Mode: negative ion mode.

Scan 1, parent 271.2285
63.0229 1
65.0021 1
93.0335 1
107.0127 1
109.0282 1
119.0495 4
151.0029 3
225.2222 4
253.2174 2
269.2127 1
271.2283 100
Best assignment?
Ion formula C16H31O3-; adduct and structure open. CE 27.5.

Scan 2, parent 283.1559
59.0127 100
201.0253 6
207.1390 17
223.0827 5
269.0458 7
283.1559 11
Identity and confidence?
Formula candidates: C16H19N4O- (score 0.09, explains 42%). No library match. CE 27.5.

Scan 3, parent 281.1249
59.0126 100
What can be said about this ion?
Formula candidates: C12H17N4O4- (score 0.16, explains 83%). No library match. CE 27.5.

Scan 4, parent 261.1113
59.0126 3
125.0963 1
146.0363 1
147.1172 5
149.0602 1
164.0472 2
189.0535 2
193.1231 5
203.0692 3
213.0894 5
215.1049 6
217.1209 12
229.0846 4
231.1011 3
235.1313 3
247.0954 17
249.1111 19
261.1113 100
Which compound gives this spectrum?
Mass differences fit CH2O to 231.1011, CH4O to 229.0846, CO2 to 217.1209. No formula scored well. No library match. CE 27.5.

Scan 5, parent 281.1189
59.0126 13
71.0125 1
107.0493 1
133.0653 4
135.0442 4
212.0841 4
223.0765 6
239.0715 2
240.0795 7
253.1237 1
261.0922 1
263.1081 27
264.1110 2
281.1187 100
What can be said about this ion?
Tentative composition C18H17O3-. (p = 0.79). CE 27.5.
Fragment ions: 133.0653 C9H9O- | 212.0841 C14H12O2-• | 223.0765 C15H11O2- loss of C3H6O | 239.0715 C15H11O3- loss of C3H6 | 240.0795 C15H12O3-• | 253.1237 C17H17O2- loss of CO | 263.1081 C18H15O2- loss of H2O | 281.1187 precursor

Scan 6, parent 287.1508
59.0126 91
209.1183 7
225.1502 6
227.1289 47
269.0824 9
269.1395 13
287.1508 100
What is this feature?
Ion formula C14H23O6-; adduct and structure open. CE 27.5.

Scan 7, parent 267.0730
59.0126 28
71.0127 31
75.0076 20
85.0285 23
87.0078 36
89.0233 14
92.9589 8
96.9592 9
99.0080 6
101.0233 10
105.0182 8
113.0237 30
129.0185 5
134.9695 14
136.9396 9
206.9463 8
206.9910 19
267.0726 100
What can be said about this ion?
Tentative composition C9H15O9-. The call may need more than this one scan. CE 27.5.

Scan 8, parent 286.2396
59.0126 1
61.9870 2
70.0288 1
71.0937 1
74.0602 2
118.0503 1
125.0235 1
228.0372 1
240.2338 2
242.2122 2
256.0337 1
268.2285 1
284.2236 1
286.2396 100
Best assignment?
Mass differences fit H2O to 268.2285, CH2O2 to 240.2338. No formula scored well. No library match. CE 27.5.

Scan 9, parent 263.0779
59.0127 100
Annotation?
Formula candidates: C11H11N4O4- (score 0.20, explains 76%). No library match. CE 27.5.

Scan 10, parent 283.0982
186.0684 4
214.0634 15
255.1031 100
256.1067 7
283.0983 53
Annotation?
Tentative composition C17H15O4-. (p = 0.74). CE 27.5.
Fragment ions: 214.0634 C13H10O3-• | 255.1031 C16H15O3- loss of CO | 283.0983 precursor

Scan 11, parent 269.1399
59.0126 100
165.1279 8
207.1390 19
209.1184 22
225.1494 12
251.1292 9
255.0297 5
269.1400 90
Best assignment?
Mass differences fit CO2 to 225.1494, C2H4O2 to 209.1184. No formula scored well. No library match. CE 27.5.

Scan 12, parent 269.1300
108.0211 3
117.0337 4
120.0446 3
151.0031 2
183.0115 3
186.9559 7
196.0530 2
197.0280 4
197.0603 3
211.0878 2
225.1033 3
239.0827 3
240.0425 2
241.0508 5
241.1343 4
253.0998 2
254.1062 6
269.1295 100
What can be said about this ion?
No formula scored well. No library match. CE 27.5.

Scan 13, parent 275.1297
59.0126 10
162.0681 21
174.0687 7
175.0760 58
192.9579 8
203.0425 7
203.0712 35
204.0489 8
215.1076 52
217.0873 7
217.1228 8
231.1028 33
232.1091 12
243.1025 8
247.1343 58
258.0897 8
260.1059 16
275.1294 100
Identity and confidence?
Tentative composition C16H19O4-. (p = 0.55). CE 27.5.
Fragment ions: 162.0681 C10H10O2-• | 174.0687 C11H10O2-• | 175.0760 C11H11O2- | 203.0712 C12H11O3- loss of C4H8O | 215.1076 C14H15O2- loss of C2H4O2 | 217.0873 C13H13O3- loss of C3H6O | 217.1228 C14H17O2- loss of C2H2O2 | 231.1028 C14H15O3- loss of C2H4O | 243.1025 C15H15O3- loss of CH4O | 247.1343 C15H19O3- loss of CO | 260.1059 C15H16O4-• | 275.1294 precursor

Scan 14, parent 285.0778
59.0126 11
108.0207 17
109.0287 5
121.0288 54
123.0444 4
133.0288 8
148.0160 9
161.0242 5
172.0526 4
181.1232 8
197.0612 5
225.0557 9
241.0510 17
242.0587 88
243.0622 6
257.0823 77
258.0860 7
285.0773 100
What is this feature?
Mass differences fit CO to 257.0823. By mass alone: 108.0207 C4H2N3O-. No formula scored well. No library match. CE 27.5.

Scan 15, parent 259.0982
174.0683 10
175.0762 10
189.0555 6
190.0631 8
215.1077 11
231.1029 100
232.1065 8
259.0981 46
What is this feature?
Ion C15H15O4-, likely [M-H]- of C15H16O4; structure open. (p = 0.78). CE 27.5.
Fragment ions: 174.0683 C11H10O2-• | 175.0762 C11H11O2- loss of C4H4O2 | 189.0555 C11H9O3- loss of C4H6O | 215.1077 C14H15O2- loss of CO2 | 231.1029 C14H15O3- loss of CO | 259.0981 precursor
Ranked candidates for C15H16O4 [M-H]-: Hemigossypol, Cc1cc(O)c2c(C=O)c(O)c(O)c(C(C)C)c2c1: 0.32 | something else: 0.68

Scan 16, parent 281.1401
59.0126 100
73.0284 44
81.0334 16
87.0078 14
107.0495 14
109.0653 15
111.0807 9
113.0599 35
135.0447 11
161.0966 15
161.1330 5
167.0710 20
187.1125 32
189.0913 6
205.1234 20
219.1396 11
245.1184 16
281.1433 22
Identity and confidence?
Tentative composition C15H21O5-. CE 27.5.

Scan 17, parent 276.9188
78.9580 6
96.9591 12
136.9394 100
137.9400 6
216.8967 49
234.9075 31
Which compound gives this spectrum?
Likely inorganic or metal-containing ion. (p = 0.80). CE 27.5.

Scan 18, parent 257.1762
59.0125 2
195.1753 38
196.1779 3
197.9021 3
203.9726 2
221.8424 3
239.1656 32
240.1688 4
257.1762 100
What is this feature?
Mass differences fit H2O to 239.1656. Formula candidates: C14H25O4- (score 0.92, explains 35%). If right, neutral C14H26O4, [M-H]-. If C14H25O4-: fragments: 239.1656 C14H23O3-, 195.1753 C13H23O-. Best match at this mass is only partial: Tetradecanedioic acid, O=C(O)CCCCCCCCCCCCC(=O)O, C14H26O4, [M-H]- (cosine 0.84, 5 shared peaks). CE 27.5.

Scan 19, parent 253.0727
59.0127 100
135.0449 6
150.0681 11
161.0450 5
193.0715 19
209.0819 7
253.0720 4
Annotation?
Formula candidates: C13H9N4O2- (score 0.24, explains 68%). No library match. CE 27.5.

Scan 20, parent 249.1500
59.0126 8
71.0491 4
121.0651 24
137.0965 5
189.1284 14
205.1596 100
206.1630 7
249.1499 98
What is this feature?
Mass differences fit CO2 to 205.1596, C2H4O2 to 189.1284. Formula candidates: C15H21O3- (score 0.78, explains 39%). If C15H21O3-: peaks explained: 205.1596 C14H21O-, 189.1284 C13H17O-, 137.0965 C9H13O-. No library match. CE 27.5.

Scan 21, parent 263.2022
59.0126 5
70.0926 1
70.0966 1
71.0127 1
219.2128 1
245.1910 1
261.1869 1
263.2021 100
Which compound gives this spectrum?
Mass differences fit H2O to 245.1910, CO2 to 219.2128. No formula scored well. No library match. CE 27.5.

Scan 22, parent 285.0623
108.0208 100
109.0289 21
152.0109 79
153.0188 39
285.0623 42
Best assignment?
Ion formula C12H13O8-; adduct and structure open. (p = 1.00). CE 27.5.
Fragment ions: 109.0289 C6H5O2- | 152.0109 C7H4O4-• | 153.0188 C7H5O4- | 285.0623 precursor

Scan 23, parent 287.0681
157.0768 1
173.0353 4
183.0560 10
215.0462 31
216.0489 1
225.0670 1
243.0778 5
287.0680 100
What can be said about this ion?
Tentative composition C14H11N2O5-. (p = 0.77). CE 27.5.
Fragment ions: 157.0768 C10H9N2- | 173.0353 C9H5N2O2- | 183.0560 C11H7N2O- | 215.0462 C11H7N2O3- loss of C3H4O2 | 225.0670 C13H9N2O2- loss of CH2O3 | 243.0778 C13H11N2O3- loss of CO2 | 287.0680 precursor

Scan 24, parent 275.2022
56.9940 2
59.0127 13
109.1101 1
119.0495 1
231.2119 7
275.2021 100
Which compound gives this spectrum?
Tentative composition C18H27O2-. CE 27.5.

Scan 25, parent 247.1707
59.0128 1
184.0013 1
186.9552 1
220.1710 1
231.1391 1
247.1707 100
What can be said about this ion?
Tentative composition C16H23O2-. CE 27.5.

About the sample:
Source given for the study: Lespedeza thunbergii subsp. Formosa
Acquired on: Q Exactive
Project: Reference metabolome of Lespedeza thunbergii subsp. Formosa, several tissues, redundant spectra removed
